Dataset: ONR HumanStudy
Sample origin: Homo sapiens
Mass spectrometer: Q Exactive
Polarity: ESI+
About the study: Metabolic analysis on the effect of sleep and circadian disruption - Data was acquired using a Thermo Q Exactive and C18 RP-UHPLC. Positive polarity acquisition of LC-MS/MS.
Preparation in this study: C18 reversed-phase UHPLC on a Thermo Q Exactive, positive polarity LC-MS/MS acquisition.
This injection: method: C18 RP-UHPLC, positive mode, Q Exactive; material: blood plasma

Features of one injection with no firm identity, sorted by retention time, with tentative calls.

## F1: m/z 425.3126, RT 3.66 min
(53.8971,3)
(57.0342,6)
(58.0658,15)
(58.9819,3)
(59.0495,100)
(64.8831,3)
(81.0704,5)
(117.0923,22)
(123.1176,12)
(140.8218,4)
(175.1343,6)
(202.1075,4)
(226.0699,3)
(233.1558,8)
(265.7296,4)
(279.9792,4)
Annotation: [M+H]+ of C21H44O8, probably PPG (7), CC(O)COC(C)COC(C)COC(C)COC(C)COC(C)COC(C)CO. (p = 0.79).
Ranked candidates for C21H44O8 [M+H]+: PPG (7), CC(O)COC(C)COC(C)COC(C)COC(C)COC(C)COC(C)CO (79%) | not listed (21%)
Peaks: 57.0342 C3H5O+ | 59.0495 C3H7O+ | 81.0704 C6H9+ | 123.1176 C9H15+

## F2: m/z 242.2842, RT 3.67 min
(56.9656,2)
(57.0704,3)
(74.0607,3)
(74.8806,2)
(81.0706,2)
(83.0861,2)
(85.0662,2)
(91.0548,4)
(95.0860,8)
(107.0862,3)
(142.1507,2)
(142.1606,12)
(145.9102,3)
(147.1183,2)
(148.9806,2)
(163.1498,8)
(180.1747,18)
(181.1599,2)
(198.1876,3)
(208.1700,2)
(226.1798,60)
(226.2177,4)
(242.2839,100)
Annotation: Composition C16H36N+; not identified further. A better scan would help confirm this.

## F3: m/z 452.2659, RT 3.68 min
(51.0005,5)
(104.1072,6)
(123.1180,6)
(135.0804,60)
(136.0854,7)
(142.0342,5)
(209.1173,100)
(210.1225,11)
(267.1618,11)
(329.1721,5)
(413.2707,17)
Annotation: C24H38NO7+; most likely C24H34O7 as [M+NH4]+. No structure assigned. Likely class: Benzene and substituted derivatives. A better scan would help confirm this. (p = 0.86).
Ranked candidates for C24H34O7 [M+NH4]+: CC(O)COCC(O)COc1ccc(C(C)(C)c2ccc(OCC(O)CO)cc2)cc1 (18%) | CC(C)(c1ccc(OCC(O)CO)cc1)c1ccc(OCC(O)COCCCO)cc1 (in silico) (5%) | not listed (77%)
Peaks: 135.0804 C9H11O+ | 209.1173 C12H17O3+

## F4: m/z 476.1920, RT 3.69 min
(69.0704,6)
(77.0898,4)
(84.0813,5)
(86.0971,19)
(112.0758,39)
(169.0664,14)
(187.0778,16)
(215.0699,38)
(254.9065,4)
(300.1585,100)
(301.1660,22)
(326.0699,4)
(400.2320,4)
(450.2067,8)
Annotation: C24H30NO9+; most likely C24H29NO9 as [M+H]+. No structure assigned. (p = 0.84).
Peaks: 69.0704 C5H9+ | 84.0813 C5H10N+ | 86.0971 C5H12N+ | 112.0758 C6H10NO+ | 215.0699 C13H11O3+ | 300.1585 C18H22NO3+ | 301.1660 C15H25O6+

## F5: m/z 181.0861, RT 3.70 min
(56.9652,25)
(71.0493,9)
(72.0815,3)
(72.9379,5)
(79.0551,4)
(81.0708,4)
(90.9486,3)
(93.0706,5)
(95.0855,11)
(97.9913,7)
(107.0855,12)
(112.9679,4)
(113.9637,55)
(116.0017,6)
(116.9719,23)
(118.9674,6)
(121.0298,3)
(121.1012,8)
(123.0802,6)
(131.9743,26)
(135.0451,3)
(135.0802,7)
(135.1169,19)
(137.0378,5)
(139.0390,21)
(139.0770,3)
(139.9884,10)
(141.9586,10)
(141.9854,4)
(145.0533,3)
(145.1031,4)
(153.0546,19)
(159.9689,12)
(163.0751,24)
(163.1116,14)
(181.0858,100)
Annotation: Composition C10H13O3+; not identified further.

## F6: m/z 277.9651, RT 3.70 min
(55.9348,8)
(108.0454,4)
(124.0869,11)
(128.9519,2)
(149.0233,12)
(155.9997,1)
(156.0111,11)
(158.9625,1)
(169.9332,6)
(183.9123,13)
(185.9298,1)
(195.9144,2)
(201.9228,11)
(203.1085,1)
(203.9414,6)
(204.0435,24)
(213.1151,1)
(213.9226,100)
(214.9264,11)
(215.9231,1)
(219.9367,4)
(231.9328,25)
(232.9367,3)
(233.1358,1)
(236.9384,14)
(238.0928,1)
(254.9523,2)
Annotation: Likely inorganic or metal-containing ion. (p = 0.80)

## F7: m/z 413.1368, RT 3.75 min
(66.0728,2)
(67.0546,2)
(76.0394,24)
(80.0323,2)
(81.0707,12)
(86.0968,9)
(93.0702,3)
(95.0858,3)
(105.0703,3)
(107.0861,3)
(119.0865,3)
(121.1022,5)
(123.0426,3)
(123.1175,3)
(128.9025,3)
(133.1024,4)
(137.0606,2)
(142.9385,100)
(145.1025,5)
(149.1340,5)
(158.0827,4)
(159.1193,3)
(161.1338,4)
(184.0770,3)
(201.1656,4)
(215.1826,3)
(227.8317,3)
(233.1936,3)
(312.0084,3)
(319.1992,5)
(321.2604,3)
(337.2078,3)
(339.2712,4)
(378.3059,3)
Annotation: Low-mass fragments fit 121.1022 C9H13+, 86.0968 C5H12N+, 81.0707 C6H9+, 76.0394 C2H6NO2+.

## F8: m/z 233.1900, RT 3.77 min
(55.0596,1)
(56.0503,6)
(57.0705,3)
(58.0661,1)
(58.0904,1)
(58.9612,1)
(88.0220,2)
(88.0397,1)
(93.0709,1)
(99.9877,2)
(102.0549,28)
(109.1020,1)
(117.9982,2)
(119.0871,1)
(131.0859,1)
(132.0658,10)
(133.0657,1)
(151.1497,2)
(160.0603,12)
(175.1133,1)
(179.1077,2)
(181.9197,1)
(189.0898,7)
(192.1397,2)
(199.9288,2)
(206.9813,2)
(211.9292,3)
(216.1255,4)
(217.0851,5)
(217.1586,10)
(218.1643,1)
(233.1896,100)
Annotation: Best ion formula, uncertain: C16H25O+. The call may need more than this one scan.

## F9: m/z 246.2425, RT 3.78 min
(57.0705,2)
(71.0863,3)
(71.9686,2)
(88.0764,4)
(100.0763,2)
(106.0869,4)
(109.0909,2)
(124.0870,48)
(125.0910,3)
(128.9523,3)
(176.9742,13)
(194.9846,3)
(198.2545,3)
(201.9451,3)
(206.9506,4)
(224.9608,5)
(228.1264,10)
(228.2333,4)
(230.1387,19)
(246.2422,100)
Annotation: Best ion formula, uncertain: C14H32NO2+.

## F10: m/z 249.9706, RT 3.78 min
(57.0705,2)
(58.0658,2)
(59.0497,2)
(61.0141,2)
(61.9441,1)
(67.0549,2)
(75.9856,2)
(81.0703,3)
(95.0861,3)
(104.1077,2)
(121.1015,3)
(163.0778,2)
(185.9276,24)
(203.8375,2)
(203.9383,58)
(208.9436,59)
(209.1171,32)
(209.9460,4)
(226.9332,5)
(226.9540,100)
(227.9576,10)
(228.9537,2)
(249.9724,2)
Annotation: Likely inorganic or metal-containing ion. (p = 0.80)

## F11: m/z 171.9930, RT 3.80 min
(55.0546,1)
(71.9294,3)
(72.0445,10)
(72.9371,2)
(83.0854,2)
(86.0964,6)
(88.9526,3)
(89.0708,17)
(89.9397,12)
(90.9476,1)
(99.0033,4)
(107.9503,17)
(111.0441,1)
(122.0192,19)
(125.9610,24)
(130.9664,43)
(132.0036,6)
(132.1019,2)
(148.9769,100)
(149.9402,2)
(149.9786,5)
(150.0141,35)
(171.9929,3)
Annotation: Likely inorganic or metal-containing ion. (p = 0.80)

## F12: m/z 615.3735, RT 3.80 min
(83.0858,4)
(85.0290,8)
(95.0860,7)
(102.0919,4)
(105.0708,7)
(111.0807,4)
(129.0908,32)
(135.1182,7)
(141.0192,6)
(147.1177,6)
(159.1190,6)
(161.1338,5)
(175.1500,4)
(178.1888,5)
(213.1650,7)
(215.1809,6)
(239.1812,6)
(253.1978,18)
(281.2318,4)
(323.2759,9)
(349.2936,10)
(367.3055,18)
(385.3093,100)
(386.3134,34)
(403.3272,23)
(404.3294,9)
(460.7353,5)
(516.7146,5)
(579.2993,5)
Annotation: C32H55O11+; most likely C32H54O11 as [M+H]+. No structure assigned. Likely class: Steroids and steroid derivatives. (p = 0.87).
Peaks: 83.0858 C6H11+ | 85.0290 C4H5O2+ | 95.0860 C7H11+ | 105.0708 C8H9+ | 111.0807 C7H11O+ | 129.0908 C7H13O2+ | 141.0192 C6H5O4+ | 147.1177 C11H15+ | 213.1650 C16H21+ | 349.2936 C19H41O5+ | 385.3093 C26H41O2+

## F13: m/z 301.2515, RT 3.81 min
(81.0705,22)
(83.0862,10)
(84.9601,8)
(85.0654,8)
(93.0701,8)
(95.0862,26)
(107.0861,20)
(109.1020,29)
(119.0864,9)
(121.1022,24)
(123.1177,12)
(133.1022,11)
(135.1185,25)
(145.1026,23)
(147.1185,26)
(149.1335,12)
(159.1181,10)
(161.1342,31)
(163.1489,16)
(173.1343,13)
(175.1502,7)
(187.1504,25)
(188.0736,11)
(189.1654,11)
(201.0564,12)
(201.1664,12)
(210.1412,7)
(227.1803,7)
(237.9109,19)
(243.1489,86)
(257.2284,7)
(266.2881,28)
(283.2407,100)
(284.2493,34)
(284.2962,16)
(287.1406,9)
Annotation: Losses from the precursor: H2O to 283.2407. Low-mass fragments fit 163.1489 C12H19+, 149.1335 C11H17+, 133.1022 C10H13+, 123.1177 C9H15+, 121.1022 C9H13+, 119.0864 C9H11+, 109.1020 C8H13+, 107.0861 C8H11+, 95.0862 C7H11+, 93.0701 C7H9+, 85.0654 C5H9O+, 83.0862 C6H11+, 81.0705 C6H9+.

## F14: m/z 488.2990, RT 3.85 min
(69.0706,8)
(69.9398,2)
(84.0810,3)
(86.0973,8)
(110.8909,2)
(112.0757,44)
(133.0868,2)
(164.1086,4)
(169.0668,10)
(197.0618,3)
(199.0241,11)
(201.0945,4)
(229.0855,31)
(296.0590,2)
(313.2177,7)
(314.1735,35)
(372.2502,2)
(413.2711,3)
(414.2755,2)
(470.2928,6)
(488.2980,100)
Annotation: Best ion formula, uncertain: C26H43NNaO6+. Likely class: Steroids and steroid derivatives. A better scan would help confirm this. (p = 0.89).
Ranked candidates for C26H43NO6 [M+Na]+: CC(CCC(=O)NCC(=O)O)C1CCC2C3(O)CCC4CC(O)CCC4(C)C3CC(O)C12C (9%) | CC(CCC(=O)NCC(=O)O)C1CCC2C3CC(O)C4CC(O)CCC4(C)C3CC(O)C12C (6%) | not listed (85%)
Peaks: 69.0706 C5H9+ | 84.0810 C5H10N+ | 86.0973 C5H12N+ | 112.0757 C6H10NO+ | 199.0241 C8H7O6+ | 229.0855 C14H13O3+ | 313.2177 C21H29O2+ | 314.1735 C17H25NNaO3+ | 372.2502 C21H35NNaO3+ | 413.2711 C26H37O4+ loss of H6NNaO2 | 488.2980 precursor

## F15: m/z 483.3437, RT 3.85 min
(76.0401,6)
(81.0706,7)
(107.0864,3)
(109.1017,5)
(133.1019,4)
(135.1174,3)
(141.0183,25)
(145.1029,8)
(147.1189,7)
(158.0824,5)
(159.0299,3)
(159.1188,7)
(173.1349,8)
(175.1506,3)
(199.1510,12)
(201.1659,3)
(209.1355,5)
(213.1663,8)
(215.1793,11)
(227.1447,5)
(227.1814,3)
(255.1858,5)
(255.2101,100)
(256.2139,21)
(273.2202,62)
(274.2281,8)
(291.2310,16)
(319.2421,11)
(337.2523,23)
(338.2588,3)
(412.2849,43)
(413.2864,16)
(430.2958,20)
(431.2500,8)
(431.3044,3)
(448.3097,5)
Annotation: Best ion formula, uncertain: C26H47N2O6+. (p = 0.58).
Peaks: 76.0401 C2H6NO2+ | 81.0706 C6H9+ | 109.1017 C8H13+ | 133.1019 C10H13+ | 141.0183 C6H5O4+ | 215.1793 C16H23+ | 255.1858 C17H23N2+ | 255.2101 C19H27+ | 273.2202 C19H29O+ | 291.2310 C19H31O2+ | 319.2421 C24H31+ | 337.2523 C24H33O+ | 412.2849 C26H38NO3+ loss of H9NO3 | 430.2958 C26H40NO4+ loss of 2 H2O + NH3

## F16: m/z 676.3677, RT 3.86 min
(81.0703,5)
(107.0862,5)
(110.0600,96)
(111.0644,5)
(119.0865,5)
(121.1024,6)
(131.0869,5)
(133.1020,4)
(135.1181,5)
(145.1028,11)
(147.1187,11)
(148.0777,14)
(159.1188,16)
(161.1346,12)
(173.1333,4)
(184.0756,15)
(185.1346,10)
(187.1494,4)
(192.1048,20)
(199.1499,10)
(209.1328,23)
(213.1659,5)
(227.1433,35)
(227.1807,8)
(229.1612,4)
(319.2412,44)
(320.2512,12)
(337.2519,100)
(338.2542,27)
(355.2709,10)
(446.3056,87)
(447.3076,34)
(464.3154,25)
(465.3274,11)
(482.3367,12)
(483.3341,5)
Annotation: Best ion formula, uncertain: C36H54NO11+. (p = 0.55).
Peaks: 81.0703 C6H9+ | 107.0862 C8H11+ | 110.0600 C6H8NO+ | 119.0865 C9H11+ | 133.1020 C10H13+ | 173.1333 C13H17+ | 184.0756 C12H10NO+ | 187.1494 C14H19+ | 209.1328 C16H17+ | 227.1433 C16H19O+ | 227.1807 C17H23+ | 319.2412 C24H31+ | 320.2512 C24H32+• | 337.2519 C24H33O+ | 446.3056 C30H40NO2+ | 464.3154 C30H42NO3+ | 482.3367 C31H46O4+•
